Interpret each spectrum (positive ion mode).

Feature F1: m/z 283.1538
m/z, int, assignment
112.0758, 1000, 
111.0680, 587, 
207.1019, 480, C12H15O3+
99.0441, 447, C5H7O2+
265.1434, 415, C15H21O4+
223.1330, 358, C13H19O3+
205.1226, 294, C13H17O2+
247.1330, 273, C15H19O3+
101.0598, 237, C5H9O2+
249.1123, 237, C14H17O4+
109.0650, 197, C7H9O+
107.0857, 197, C8H11+
165.0548, 188, C9H9O3+
249.1486, 169, 
C15H23O5+; most likely C15H22O5 as [M+H]+. No structure assigned. Eluted at 3.3 min.

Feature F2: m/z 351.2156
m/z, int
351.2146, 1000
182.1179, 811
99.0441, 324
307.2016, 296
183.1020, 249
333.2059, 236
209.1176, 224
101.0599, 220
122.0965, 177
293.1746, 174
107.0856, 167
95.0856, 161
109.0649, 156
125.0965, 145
Precursor loses H2O to 333.2059. Low-mass fragments fit 125.0965 C8H13O+, 122.0965 C8H12N+, 109.0649 C7H9O+, 107.0856 C8H11+, 101.0599 C5H9O2+, 99.0441 C5H7O2+, 95.0856 C7H11+. Eluted at 3.7 min.

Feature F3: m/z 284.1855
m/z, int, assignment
163.0753, 1000, 
59.0496, 408, C3H7O+
105.0336, 279, C7H5O+
107.0856, 189, C8H11+
121.1013, 146, C9H13+
164.0786, 139, 
89.0598, 134, 
249.1849, 131, 
95.0856, 128, C7H11+
93.0699, 128, C7H9+
81.0700, 123, C6H9+
125.0963, 121, C8H13O+
105.0702, 87, C8H9+
127.0759, 84, C7H11O2+
C15H26NO4+; most likely C15H22O4 as [M+NH4]+. No structure assigned. Eluted at 3.9 min.

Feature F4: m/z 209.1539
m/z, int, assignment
95.0492, 1000, C6H7O+
149.0599, 966, 
151.1119, 566, C10H15O+
105.0336, 479, C7H5O+
99.0441, 95, C5H7O2+
133.1015, 90, C10H13+
95.0855, 80, C7H11+
81.0700, 73, C6H9+
119.0858, 72, C9H11+
209.1540, 71, precursor
152.1152, 68, 
93.0699, 67, C7H9+
109.1013, 61, C8H13+
96.0525, 60, 
Ion formula probably C13H21O2+. Eluted at 4.2 min.

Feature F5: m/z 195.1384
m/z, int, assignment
123.0265, 1000, 
81.0700, 465, C6H9+
89.0598, 355, 
67.0546, 281, C5H7+
93.0699, 267, C7H9+
135.1171, 209, C10H15+
86.0601, 201, 
113.9639, 190, 
95.0856, 190, C7H11+
107.0856, 155, C8H11+
133.1015, 155, C10H13+
79.0544, 154, C6H7+
195.1385, 139, precursor
91.0542, 133, C7H7+
The ion is C12H19O2+. Eluted at 4.2 min.

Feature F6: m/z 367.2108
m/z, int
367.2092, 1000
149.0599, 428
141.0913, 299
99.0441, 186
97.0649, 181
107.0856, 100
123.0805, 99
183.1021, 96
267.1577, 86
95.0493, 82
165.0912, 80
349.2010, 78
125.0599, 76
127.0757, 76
Precursor loses H2O to 349.2010. Ranked ion formulas (unconfirmed): C20H31O6+ 0.86. Under C20H31O6+: fragments: 349.2010 C20H29O5+, 183.1021 C10H15O3+, 165.0912 C10H13O2+, 149.0599 C9H9O2+, 141.0913 C8H13O2+, 127.0757 C7H11O2+, 125.0599 C7H9O2+, 123.0805 C8H11O+, 107.0856 C8H11+, 99.0441 C5H7O2+, 97.0649 C6H9O+, 95.0493 C6H7O+. Eluted at 3.6 min.

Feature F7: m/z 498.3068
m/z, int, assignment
445.2584, 1000, C26H37O6+
307.1692, 582, 
325.1797, 573, 
227.1430, 558, C16H19O+
446.2619, 322, 
99.0440, 309, C5H7O2+
427.2480, 279, C26H35O5+
409.2373, 276, C26H33O4+
265.1585, 261, C19H21O+
127.0755, 229, C7H11O2+
343.1903, 226, 
367.1902, 225, C23H27O4+
175.0755, 222, C11H11O2+
185.1328, 188, C14H17+
C26H44NO8+; most likely C26H40O8 as [M+NH4]+. No structure assigned. Eluted at 3.4 min.

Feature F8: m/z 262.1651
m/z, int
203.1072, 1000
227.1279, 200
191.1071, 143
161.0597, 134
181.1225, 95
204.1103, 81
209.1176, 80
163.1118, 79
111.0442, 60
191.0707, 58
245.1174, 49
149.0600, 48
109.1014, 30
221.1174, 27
The ion is C12H24NO5+. Some main peaks are unassigned, so the spectrum may be mixed. Eluted at 3.3 min.

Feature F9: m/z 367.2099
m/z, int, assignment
367.2089, 1000, precursor
315.1588, 326, 
333.1691, 239, 
303.0889, 178, 
217.0855, 159, 
93.0700, 157, C7H9+
125.0963, 137, C8H13O+
297.1488, 121, 
123.0807, 120, C8H11O+
109.1014, 107, C8H13+
107.0856, 107, C8H11+
99.0440, 104, C5H7O2+
101.0598, 104, C5H9O2+
163.1115, 101, C11H15O+
C18H32NaO6+; most likely C18H32O6 as [M+Na]+. No structure assigned. Another ion of the same compound would help confirm this. Eluted at 3.9 min.

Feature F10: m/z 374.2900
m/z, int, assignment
99.0441, 1000, C5H7O2+
107.0856, 578, C8H11+
153.0912, 525, C9H13O2+
109.0650, 500, C7H9O+
125.0964, 493, C8H13O+
127.0756, 444, C7H11O2+
211.1332, 442, 
149.0963, 419, C10H13O+
81.0700, 393, C6H9+
135.0807, 393, C9H11O+
93.0698, 391, C7H9+
143.1070, 389, C8H15O2+
123.0805, 385, C8H11O+
59.0496, 384, C3H7O+
Ion formula probably C20H40NO5+. Eluted at 3.2 min.

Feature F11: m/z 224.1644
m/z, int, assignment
141.9589, 1000, 
113.9639, 947, 
134.0968, 920, C9H12N+
143.1069, 859, C8H15O2+
125.0964, 538, C8H13O+
159.9693, 506, 
107.0856, 386, C8H11+
139.1121, 284, C9H15O+
207.1383, 272, C13H19O2+
121.1014, 268, C9H13+
155.9749, 265, 
206.1541, 256, C13H20NO+
200.9729, 251, 
93.0699, 199, C7H9+
Ion formula probably C13H22NO2+. Eluted at 4.0 min.

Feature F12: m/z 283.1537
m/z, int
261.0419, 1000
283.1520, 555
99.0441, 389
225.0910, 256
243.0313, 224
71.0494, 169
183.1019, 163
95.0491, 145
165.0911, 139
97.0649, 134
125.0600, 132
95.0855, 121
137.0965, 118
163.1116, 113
Precursor loses C6H10O4 to 137.0965. Low-mass fragments fit 163.1116 C11H15O+, 137.0965 C9H13O+, 125.0600 C7H9O2+, 99.0441 C5H7O2+, 97.0649 C6H9O+, 95.0855 C7H11+, 95.0491 C6H7O+, 71.0494 C4H7O+. Eluted at 3.1 min.

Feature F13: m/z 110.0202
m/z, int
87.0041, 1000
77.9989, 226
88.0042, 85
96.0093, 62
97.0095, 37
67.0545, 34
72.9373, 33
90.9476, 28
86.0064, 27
Likely magnesium adduct ion: MgC2H4N3O+. This scan alone may not settle the call. Eluted at 4.2 min.

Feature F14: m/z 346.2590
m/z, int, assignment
295.0966, 1000, 
60.0448, 835, 
125.0963, 773, C8H13O+
59.0496, 614, C3H7O+
93.0699, 572, C7H9+
107.0856, 539, C8H11+
275.2005, 476, C18H27O2+
99.0441, 464, C5H7O2+
293.1750, 463, 
293.2112, 405, C18H29O3+
81.0700, 399, C6H9+
311.1854, 394, 
311.2218, 369, C18H31O4+
130.0654, 357, 
Ion formula probably C18H36NO5+. Eluted at 3.3 min.

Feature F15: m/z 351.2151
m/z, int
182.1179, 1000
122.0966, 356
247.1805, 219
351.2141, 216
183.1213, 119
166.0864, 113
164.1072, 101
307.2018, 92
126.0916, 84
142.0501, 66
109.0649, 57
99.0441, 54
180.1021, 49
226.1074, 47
Ion formula probably C18H32NaO5+. This scan alone may not settle the call. Some main peaks are unassigned, so the spectrum may be mixed. Eluted at 3.4 min.

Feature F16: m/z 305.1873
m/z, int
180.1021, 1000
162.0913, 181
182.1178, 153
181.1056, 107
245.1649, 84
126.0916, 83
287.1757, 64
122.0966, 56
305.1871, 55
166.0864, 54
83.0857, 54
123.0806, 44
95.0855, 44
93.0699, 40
Low-mass fragments fit 126.0916 C7H12NO+, 122.0966 C8H12N+, 83.0857 C6H11+. Eluted at 3.5 min.

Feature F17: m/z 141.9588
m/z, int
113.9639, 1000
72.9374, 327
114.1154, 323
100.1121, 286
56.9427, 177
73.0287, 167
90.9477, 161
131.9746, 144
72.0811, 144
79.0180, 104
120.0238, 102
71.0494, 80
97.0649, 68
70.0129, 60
Reads as inorganic or metal-containing ion. Eluted at 4.2 min.

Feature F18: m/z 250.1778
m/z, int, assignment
250.1777, 1000, precursor
59.0496, 314, C3H7O+
109.0650, 83, C7H9O+
95.0855, 73, C7H11+
93.0699, 66, C7H9+
107.0856, 58, C8H11+
81.0700, 58, C6H9+
133.1015, 54, C10H13+
57.0703, 52, C4H9+
145.1015, 50, C11H13+
123.0806, 50, C8H11O+
233.1530, 49, 
105.0699, 47, C8H9+
109.1014, 47, C8H13+
Tentatively 13-aminotridec-8-enoic acid, NCCCCC=CCCCCCCC(=O)O or a related isomer (C13H25NO2, [M+Na]+). Likely class: Fatty Acyls. Another ion of the same compound would help confirm this. Eluted at 4.1 min.

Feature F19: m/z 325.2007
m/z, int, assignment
182.1180, 1000, 
266.1389, 438, 
99.0441, 438, C5H7O2+
114.0552, 428, 
252.1232, 314, 
325.1987, 279, precursor
109.0650, 275, C7H9O+
123.0807, 233, C8H11O+
107.0856, 227, C8H11+
125.0964, 214, C8H13O+
59.0496, 195, C3H7O+
289.1795, 177, C18H25O3+
149.0963, 170, C10H13O+
127.0756, 165, C7H11O2+
The ion is C18H29O5+. This scan alone may not settle the call. Eluted at 3.3 min.

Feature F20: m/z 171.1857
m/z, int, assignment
100.1121, 1000, C6H14N+
142.1467, 298, 
109.1013, 138, 
67.0546, 99, C5H7+
171.1856, 85, precursor
113.1075, 76, C6H13N2+
72.0810, 71, C4H10N+
101.1155, 65, 
128.1435, 65, C8H18N+
89.0710, 60, 
148.9771, 44, 
55.0547, 41, C4H7+
83.0856, 36, 
130.9668, 36, 
C10H23N2+; most likely C10H22N2 as [M+H]+. No structure assigned. Eluted at 4.2 min.
Candidates for C10H22N2 [M+H]+, with the chance of each: N,N,N',N'-tetraethylethene-1,2-diamine, CCN(C=CN(CC)CC)CC, p=0.17 | none of these, p=0.83

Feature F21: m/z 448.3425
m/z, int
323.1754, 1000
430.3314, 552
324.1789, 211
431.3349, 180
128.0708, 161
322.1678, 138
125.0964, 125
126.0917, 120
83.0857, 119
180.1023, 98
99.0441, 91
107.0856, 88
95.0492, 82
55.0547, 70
The ion is C27H46NO4+. Eluted at 3.5 min.

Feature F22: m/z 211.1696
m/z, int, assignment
149.0599, 1000, 
105.0336, 645, 
135.1171, 508, C10H15+
99.0441, 410, C5H7O2+
133.1015, 281, C10H13+
175.1484, 278, C13H19+
119.0858, 179, 
107.0856, 146, C8H11+
147.1171, 139, C11H15+
81.0700, 135, C6H9+
71.0494, 131, C4H7O+
95.0855, 128, C7H11+
93.0699, 124, C7H9+
150.0632, 123, 
C13H23O2+; most likely C13H22O2 as [M+H]+. No structure assigned. Eluted at 3.6 min.

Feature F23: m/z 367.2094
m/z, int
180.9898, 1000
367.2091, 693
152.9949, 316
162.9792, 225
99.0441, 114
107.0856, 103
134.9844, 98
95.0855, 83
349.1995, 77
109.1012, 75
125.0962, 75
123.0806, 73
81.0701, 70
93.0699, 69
The ion is C18H32NaO6+. Another ion of the same compound would help confirm this. Eluted at 4.1 min.

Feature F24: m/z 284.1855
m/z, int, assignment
163.0754, 1000, 
111.0806, 602, C7H11O+
105.0337, 485, C7H5O+
127.1120, 472, C8H15O+
249.1486, 386, C15H21O3+
155.1068, 374, C9H15O2+
95.0855, 361, C7H11+
99.0440, 357, C5H7O2+
121.1013, 350, C9H13+
89.0597, 325, 
163.1117, 318, C11H15O+
139.1121, 310, C9H15O+
81.0700, 306, C6H9+
107.0856, 295, C8H11+
C15H26NO4+; most likely C15H22O4 as [M+NH4]+. No structure assigned. Eluted at 3.8 min.

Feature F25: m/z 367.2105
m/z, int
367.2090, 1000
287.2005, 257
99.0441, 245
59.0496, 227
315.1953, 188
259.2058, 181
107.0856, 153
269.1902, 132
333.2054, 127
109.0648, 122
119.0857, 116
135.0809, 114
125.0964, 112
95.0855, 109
Ranked ion formulas (unconfirmed): C20H31O6+ 0.85. Under C20H31O6+: fragment formulas: 287.2005 C19H27O2+, 269.1902 C19H25O+, 259.2058 C18H27O+, 135.0809 C9H11O+, 125.0964 C8H13O+, 119.0857 C9H11+, 109.0648 C7H9O+, 107.0856 C8H11+, 99.0441 C5H7O2+, 95.0855 C7H11+, 59.0496 C3H7O+. Eluted at 3.4 min.

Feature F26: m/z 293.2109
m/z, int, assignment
168.1020, 1000, 
127.1120, 509, C8H15O+
107.0856, 478, C8H11+
95.0855, 462, C7H11+
109.0649, 385, C7H9O+
121.1013, 345, C9H13+
275.2002, 343, C18H27O2+
149.0962, 334, C10H13O+
93.0699, 332, C7H9+
123.0806, 326, C8H11O+
133.1014, 323, C10H13+
81.0700, 310, C6H9+
145.1015, 308, C11H13+
119.0856, 294, C9H11+
C18H29O3+; most likely C18H28O3 as [M+H]+. No structure assigned. Eluted at 3.7 min.

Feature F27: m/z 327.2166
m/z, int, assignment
59.0496, 1000, C3H7O+
107.0856, 360, C8H11+
99.0441, 346, C5H7O2+
125.0963, 342, C8H13O+
109.0649, 260, C7H9O+
93.0699, 231, C7H9+
95.0855, 191, C7H11+
127.0755, 186, C7H11O2+
143.1069, 184, C8H15O2+
123.0806, 183, C8H11O+
71.0494, 177, C4H7O+
85.0649, 172, C5H9O+
95.0491, 165, C6H7O+
81.0700, 154, C6H9+
C18H31O5+; most likely C18H30O5 as [M+H]+. No structure assigned. Eluted at 3.2 min.

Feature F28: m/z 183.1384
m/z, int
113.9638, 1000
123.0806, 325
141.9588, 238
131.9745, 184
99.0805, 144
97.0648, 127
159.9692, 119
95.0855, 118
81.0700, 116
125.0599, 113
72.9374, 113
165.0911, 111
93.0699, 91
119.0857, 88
The ion is C11H19O2+. This scan alone may not settle the call. Some main peaks are unassigned, so the spectrum may be mixed. Eluted at 3.1 min.

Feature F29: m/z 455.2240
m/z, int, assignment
455.2248, 1000, precursor
147.1174, 273, C11H15+
95.0857, 268, C7H11+
107.0858, 266, C8H11+
119.0861, 265, C9H11+
149.0966, 252, C10H13O+
125.0966, 216, C8H13O+
183.1022, 214, C10H15O3+
211.1333, 210, C12H19O3+
81.0702, 202, C6H9+
95.0493, 198, C6H7O+
133.1015, 192, C10H13+
135.0808, 185, C9H11O+
163.1119, 167, C11H15O+
Ion formula probably C21H36NaO9+. Eluted at 4.2 min.

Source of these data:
Source: Homo sapiens
Acquired on: Q Exactive
Study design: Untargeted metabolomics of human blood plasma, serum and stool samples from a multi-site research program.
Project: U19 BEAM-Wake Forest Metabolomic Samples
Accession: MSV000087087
